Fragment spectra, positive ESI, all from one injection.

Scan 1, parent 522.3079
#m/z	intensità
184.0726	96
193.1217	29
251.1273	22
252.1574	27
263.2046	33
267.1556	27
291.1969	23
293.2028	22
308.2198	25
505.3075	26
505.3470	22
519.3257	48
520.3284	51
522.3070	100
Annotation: No formula scored well. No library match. RT 5.6 min.

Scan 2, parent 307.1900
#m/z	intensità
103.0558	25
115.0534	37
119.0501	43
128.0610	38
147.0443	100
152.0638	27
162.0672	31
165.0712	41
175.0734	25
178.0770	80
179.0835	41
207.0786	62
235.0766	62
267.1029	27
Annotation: Tentative composition C18H27O4+. Some main peaks are unassigned, so the spectrum may be mixed. RT 4.8 min.

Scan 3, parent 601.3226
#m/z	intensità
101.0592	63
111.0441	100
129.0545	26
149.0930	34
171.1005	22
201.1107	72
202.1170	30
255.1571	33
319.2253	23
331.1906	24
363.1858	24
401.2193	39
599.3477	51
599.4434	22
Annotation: Tentative composition C30H49O12+. RT 5.7 min.

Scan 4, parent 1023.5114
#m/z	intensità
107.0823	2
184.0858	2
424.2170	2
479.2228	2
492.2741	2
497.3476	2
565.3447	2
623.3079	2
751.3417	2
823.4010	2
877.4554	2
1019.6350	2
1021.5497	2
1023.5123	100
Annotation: Tentative composition C50H80NaO20+. RT 6.5 min.

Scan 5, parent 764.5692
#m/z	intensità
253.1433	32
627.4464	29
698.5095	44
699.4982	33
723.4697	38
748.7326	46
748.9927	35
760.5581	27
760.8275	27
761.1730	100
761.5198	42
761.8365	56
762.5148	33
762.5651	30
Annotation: Tentative composition C42H79NNaO9+. This ion alone may not settle the call. RT 8.8 min.

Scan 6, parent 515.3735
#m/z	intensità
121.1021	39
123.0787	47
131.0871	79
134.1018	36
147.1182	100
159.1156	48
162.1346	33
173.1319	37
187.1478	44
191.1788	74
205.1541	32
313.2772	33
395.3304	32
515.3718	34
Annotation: Fragments with one fitting formula: 173.1319 C13H17+, 121.1021 C9H13+. No formula scored well. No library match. RT 7.4 min.

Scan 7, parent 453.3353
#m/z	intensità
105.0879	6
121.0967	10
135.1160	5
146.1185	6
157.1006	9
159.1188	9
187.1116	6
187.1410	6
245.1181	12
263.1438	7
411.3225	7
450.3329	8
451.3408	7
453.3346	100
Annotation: Tentative composition C30H45O3+. RT 7.5 min.

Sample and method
Species named by the depositors: Homo sapiens
Mass spectrometer: maXis
Preparation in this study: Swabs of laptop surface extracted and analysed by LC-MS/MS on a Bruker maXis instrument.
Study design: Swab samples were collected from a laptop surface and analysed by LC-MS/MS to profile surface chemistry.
Setting: laptop surface
Material: laptop surface swab
Title: laptop v3
